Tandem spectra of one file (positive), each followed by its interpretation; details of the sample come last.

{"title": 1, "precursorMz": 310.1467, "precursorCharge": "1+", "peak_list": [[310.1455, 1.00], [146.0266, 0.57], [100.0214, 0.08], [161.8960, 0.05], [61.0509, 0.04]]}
Best ion formula, uncertain: C16H24NO3S+. A better scan would help confirm this. Elutes at 115 s.
Fragment ions: 100.0214: C4H6NS+; 146.0266: C5H8NO2S+; 310.1455: C16H24NO3S+ precursor
Possible structures for C16H23NO3S [M+H]+ (probability): CCC(C)(C)c1ccc(OCC2NC(C(=O)O)CS2)cc1, p=0.15; Cc1ccc(C(C)(C)C)c(OCC2NC(C(=O)O)CS2)c1, p=0.03; other, p=0.82

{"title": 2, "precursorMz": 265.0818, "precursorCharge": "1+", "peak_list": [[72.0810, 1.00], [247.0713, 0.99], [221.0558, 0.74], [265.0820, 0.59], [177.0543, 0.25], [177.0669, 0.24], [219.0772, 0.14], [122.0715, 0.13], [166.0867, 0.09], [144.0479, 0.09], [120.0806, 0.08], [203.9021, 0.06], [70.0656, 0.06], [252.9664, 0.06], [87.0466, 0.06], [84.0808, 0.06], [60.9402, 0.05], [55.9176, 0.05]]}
Best ion formula, uncertain: C12H13N2O5+. Elutes at 118 s.
Fragment ions: 70.0656: C4H8N+; 120.0806: C8H10N+; 166.0867: C9H12NO2+; 177.0543: C10H9O3+; 219.0772: C11H11N2O3+; 221.0558: C10H9N2O4+; 247.0713: C12H11N2O4+; 265.0820: C12H13N2O5+ precursor

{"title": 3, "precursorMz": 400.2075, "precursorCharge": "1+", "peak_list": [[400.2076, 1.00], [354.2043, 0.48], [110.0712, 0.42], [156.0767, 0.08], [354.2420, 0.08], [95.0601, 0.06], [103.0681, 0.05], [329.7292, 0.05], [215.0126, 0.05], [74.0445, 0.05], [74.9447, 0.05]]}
Best ion formula, uncertain: C18H30N3O7+. A better scan would help confirm this. Elutes at 115 s.

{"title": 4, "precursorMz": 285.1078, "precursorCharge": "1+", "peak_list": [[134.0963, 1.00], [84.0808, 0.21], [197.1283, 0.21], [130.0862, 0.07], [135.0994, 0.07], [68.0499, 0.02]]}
Tentative formulas, best first: C12H17N2O6+ (score 0.85, explains 71%). If right, neutral C12H16N2O6, [M+H]+. Assuming C12H17N2O6+: assigned ions: 197.1283 C10H17N2O2+, 134.0963 C9H12N+, 130.0862 C6H12NO2+, 84.0808 C5H10N+. Elutes at 112 s.

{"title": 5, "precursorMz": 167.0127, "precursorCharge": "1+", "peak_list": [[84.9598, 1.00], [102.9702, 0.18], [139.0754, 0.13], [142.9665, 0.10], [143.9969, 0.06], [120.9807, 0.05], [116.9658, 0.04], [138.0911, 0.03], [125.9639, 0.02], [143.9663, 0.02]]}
Likely calcium adduct ion: CaC5H7N2O2+. Elutes at 110 s.

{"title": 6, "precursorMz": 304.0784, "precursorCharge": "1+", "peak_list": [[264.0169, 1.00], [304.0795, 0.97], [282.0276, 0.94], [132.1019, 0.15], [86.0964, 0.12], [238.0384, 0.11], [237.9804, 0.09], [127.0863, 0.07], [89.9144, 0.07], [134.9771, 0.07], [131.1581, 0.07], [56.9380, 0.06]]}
Low-mass fragments fit 132.1019 C6H14NO2+, 127.0863 C6H11N2O+, 86.0964 C5H12N+. Elutes at 102 s.

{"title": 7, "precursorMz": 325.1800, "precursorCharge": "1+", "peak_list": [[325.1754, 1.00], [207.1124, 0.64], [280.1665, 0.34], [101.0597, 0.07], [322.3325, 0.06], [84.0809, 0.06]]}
Low-mass fragments fit 101.0597 C5H9O2+, 84.0809 C5H10N+. Elutes at 114 s.

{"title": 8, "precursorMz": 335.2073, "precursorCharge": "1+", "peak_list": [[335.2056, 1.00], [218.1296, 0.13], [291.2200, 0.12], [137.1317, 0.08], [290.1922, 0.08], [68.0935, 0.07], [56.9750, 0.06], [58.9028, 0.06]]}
Best ion formula, uncertain: C17H27N4O3+. A better scan would help confirm this. Elutes at 117 s.

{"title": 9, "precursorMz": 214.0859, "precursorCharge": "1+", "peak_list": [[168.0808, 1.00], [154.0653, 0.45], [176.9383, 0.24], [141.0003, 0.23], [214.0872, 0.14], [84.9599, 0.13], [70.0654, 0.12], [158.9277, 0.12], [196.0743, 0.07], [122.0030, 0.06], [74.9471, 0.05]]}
Ion formula C13H12NO2+; adduct and structure open. A better scan would help confirm this. Elutes at 117 s.
Fragment ions: 154.0653: C11H8N+; 168.0808: C12H10N+; 214.0872: C13H12NO2+ precursor

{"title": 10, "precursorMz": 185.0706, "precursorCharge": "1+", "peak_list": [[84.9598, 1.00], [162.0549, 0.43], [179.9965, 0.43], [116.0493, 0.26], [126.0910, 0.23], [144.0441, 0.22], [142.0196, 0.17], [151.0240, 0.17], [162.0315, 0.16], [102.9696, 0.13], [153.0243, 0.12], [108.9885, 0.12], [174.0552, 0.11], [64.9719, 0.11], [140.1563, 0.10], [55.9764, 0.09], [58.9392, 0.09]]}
Best ion formula, uncertain: C11H9N2O+. This ion alone may not settle the call. Much of the strong signal is not assigned to this ion. Elutes at 99 s.

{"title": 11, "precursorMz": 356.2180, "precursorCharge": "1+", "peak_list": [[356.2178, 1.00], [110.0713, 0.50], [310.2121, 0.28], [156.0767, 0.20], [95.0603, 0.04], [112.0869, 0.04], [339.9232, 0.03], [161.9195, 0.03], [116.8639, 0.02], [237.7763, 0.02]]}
Best ion formula, uncertain: C17H30N3O5+. Likely class: Carboxylic acids and derivatives. A better scan would help confirm this. Elutes at 117 s.
Fragment ions: 95.0603: C5H7N2+; 110.0713: C5H8N3+; 112.0869: C5H10N3+; 156.0767: C6H10N3O2+; 310.2121: C16H28N3O3+; 356.2178: C17H30N3O5+ precursor

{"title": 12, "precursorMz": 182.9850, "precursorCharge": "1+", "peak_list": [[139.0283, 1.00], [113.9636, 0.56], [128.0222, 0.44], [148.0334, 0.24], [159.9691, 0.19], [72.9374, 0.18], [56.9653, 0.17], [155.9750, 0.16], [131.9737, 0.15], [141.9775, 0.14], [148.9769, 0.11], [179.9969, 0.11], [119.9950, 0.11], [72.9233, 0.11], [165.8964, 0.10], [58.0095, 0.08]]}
Reads as inorganic or metal-containing ion. A better scan would help confirm this. Elutes at 103 s.

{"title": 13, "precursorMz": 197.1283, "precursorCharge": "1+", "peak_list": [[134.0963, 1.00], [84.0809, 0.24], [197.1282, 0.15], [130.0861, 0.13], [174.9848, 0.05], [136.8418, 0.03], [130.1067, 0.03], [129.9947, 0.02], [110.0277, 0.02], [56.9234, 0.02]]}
Likely alpha-Amino-1H-pyrrole-1-hexanoic acid, NC(CCCCn1cccc1)C(=O)O (C10H16N2O2, [M+H]+). Likely class: Carboxylic acids and derivatives. Elutes at 116 s.
Fragment ions: 84.0809: C5H10N+; 130.0861: C6H12NO2+ (*CCCCC(N)C(=O)O); 134.0963: C9H12N+; 197.1282: C10H17N2O2+ precursor
Possible structures for C10H16N2O2 [M+H]+ (probability): alpha-Amino-1H-pyrrole-1-hexanoic acid, NC(CCCCn1cccc1)C(=O)O, p=0.72; other, p=0.28

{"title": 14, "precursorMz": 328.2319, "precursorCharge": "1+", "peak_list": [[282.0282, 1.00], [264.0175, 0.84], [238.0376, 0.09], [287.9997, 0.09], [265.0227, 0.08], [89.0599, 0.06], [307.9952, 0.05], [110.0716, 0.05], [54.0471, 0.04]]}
Low-mass fragments fit 110.0716 C5H8N3+, 89.0599 C4H9O2+. Elutes at 102 s.

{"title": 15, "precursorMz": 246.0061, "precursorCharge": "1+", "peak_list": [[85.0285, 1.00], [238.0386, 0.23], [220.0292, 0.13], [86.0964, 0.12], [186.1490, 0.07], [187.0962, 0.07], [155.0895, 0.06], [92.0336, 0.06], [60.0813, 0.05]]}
Tentative formulas, best first: C8H8NO6S+ (score 0.56, explains 36%). If right, neutral C8H7NO6S, [M+H]+. Low-mass fragments fit 85.0285 C4H5O2+. Elutes at 105 s.

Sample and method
Organism or sample type: Mus musculus
Acquired on: Q Exactive
This injection: time: surgery; material: stool; strain: C57BL/6N; extract: methanol-water (1:1); sleep: sleep deprivation; method: C18 reverse phase, positive mode, Q Exactive; latitude and longitude as deposited: 42.06 N, 87.67 W; treatment: MV
Study: ONR Primary - Stool
Keywords: sleep, GNPS, ONR, Stool, Metabolomics
Repository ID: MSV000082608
